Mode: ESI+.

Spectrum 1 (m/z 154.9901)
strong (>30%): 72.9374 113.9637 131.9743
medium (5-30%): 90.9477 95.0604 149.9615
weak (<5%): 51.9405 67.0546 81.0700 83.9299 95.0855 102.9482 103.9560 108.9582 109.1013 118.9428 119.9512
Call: Reads as inorganic or metal-containing ion. (p = 0.80). Retention 0.2 min.

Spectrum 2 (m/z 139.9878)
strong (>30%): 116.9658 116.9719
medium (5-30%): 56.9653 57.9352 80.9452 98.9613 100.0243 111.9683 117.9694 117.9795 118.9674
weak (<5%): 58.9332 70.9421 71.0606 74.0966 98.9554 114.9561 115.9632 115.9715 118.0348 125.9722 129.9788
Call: Reads as inorganic or metal-containing ion. (p = 0.80). Retention 0.2 min.

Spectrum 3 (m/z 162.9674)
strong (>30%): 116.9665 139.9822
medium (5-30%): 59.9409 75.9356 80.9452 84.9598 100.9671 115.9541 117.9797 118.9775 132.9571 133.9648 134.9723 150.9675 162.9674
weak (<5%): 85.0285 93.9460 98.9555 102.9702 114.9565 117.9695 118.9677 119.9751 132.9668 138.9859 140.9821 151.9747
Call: Reads as inorganic or metal-containing ion. (p = 0.80). Retention 0.3 min.

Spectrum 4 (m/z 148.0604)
strong (>30%): 84.0445 [C4H6NO+ (loss of CH2O2 + H2O)] 102.0549 [C4H8NO2+ (loss of CH2O2)] 130.0499 [C5H8NO3+ (loss of H2O)]
medium (5-30%): 84.0809 84.9599 88.9526 89.9397 97.0076 105.0334 107.9503 120.0234 121.0284 125.9610 130.0081 130.0864 130.9664 148.0607 [C5H10NO4+ (precursor)]
weak (<5%): 71.9296 85.0478 124.0151
Call: [M+H]+ of C5H9NO4, probably glutamic acid, NC(CCC(=O)O)C(=O)O. Likely class: Carboxylic acids and derivatives. A better scan would help confirm this. (p = 0.89). Retention 0.3 min.
Chance of each structure for C5H9NO4 [M+H]+: 89% glutamic acid, NC(CCC(=O)O)C(=O)O; 11% not listed

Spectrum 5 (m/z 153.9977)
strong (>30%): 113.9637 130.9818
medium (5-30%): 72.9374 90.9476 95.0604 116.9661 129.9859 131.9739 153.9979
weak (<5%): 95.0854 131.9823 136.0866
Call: Reads as inorganic or metal-containing ion. (p = 0.80). Retention 0.3 min.

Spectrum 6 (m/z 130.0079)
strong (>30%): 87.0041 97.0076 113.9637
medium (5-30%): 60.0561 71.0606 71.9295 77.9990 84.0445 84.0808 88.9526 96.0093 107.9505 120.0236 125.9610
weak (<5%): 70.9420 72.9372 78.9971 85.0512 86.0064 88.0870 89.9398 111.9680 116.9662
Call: No confident formula. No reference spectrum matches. Retention 0.3 min.

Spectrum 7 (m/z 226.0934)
strong (>30%): 152.0569 [C5H6N5O+ (loss of C3H6O2)]
medium (5-30%): 90.9766 184.9693 208.9433
weak (<5%): 84.9599 101.0598 102.8690 121.0640 126.0556 134.1194 143.9961 153.0599 161.9689 162.0077 162.9675 179.9548 203.9377
Call: Tentatively Acyclovir, Nc1nc(O)c2ncn(COCCO)c2n1 or a related isomer (C8H11N5O3, [M+H]+). Likely class: Imidazopyrimidines. (p = 0.56). Retention 0.4 min.
Chance of each structure for C8H11N5O3 [M+H]+: 42% Acyclovir, Nc1nc(O)c2ncn(COCCO)c2n1; 58% not listed

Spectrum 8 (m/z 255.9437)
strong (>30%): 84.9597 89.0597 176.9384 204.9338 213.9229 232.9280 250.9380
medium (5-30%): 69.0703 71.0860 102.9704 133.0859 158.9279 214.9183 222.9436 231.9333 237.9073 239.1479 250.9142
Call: Reads as inorganic or metal-containing ion. (p = 0.80). Retention 0.6 min.

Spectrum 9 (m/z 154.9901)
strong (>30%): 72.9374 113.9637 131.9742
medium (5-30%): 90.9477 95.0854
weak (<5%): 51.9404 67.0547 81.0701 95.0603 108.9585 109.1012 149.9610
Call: Reads as inorganic or metal-containing ion. (p = 0.80). Retention 1.0 min.

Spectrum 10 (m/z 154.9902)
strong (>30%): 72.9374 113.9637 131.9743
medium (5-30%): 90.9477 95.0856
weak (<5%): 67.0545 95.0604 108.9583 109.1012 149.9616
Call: Reads as inorganic or metal-containing ion. (p = 0.80). Retention 2.2 min.

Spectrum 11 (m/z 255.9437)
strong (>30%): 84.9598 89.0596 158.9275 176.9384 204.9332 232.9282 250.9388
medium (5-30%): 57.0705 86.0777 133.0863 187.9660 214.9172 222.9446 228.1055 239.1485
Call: Reads as inorganic or metal-containing ion. (p = 0.80). Retention 2.4 min.

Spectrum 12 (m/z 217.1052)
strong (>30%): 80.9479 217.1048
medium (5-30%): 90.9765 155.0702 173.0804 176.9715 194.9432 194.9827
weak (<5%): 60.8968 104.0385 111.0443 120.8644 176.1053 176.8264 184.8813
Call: No confident formula. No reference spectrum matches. Retention 2.6 min.

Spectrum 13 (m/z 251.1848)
strong (>30%): 59.0495 [C3H7O+]
medium (5-30%): 80.9479 117.0908 [C6H13O2+]
weak (<5%): 51.0175 57.0705 74.0467 111.0430 148.0831 162.8726 179.0367 226.8380 228.9133
Call: Ion C12H27O5+, likely [M+H]+ of C12H26O5; structure open. Likely class: Organooxygen compounds. A better scan would help confirm this. (p = 0.93). Retention 2.9 min.
Chance of each structure for C12H26O5 [M+H]+: 48% Tetrapropylene glycol, CC(O)COC(C)COC(C)COC(C)CO; 6% CC(O)COCC(C)OC(C)COCC(C)O; 5% 1-[2-[2-(2-hydroxypropoxy)propoxy]propoxy]propan-2-ol, CC(O)COCC(C)OCC(C)OCC(C)O; 3% 3-[3-[3-(3-hydroxypropoxy)propoxy]propoxy]propan-1-ol, OCCCOCCCOCCCOCCCO; 38% not listed

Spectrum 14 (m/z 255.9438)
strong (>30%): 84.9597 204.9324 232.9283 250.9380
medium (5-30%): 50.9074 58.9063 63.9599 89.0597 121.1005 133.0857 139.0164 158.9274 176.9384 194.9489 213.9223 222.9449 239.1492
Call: Reads as inorganic or metal-containing ion. (p = 0.80). Retention 3.7 min.

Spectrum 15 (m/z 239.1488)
strong (>30%): 89.0596 [C4H9O2+] 90.9764 133.0859 [C6H13O3+]
medium (5-30%): 59.0495 [C3H7O+] 75.0460 77.9234 87.0439 [C4H7O2+] 149.0601 189.2262 195.1227 [C8H19O5+ (loss of C2H4O)] 199.8734 212.1491
Call: [M+H]+ of C10H22O6; best candidate, uncertain: pentaethylene glycol, OCCOCCOCCOCCOCCO. Likely class: Organooxygen compounds. (p = 0.60). Retention 3.7 min.
Chance of each structure for C10H22O6 [M+H]+: 60% pentaethylene glycol, OCCOCCOCCOCCOCCO; 40% not listed

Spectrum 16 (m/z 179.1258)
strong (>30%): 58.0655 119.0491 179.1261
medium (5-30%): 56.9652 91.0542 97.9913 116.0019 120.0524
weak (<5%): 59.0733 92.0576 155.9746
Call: Ion formula C11H16NO+; adduct and structure open. What was isolated is the M+1 isotope of that ion. (p = 0.98). Retention 3.9 min.

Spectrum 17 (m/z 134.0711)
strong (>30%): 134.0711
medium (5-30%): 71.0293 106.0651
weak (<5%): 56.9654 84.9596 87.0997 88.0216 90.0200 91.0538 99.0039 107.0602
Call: Ion formula C7H8N3+; adduct and structure open. Retention 4.0 min.

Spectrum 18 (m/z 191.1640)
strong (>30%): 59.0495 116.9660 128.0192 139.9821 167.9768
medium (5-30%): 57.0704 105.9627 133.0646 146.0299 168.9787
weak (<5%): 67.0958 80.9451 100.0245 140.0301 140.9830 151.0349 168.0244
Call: Ion C10H23O3+, likely [M+H]+ of C10H22O3; structure open. Some main peaks are unassigned, so the spectrum may be mixed. Retention 4.0 min.

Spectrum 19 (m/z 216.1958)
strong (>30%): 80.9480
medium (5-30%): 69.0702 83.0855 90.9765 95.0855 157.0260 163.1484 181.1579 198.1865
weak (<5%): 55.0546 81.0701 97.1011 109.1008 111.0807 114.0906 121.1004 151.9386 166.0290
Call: Ion formula C12H26NO2+; adduct and structure open. Some main peaks are unassigned, so the spectrum may be mixed. Retention 4.1 min.

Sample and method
MS platform: Q Exactive
This injection: run type: blank; method: C18 RP UHPLC positive, Q Exactive
Study: Neurogerm Core buffer-stored samples.
MassIVE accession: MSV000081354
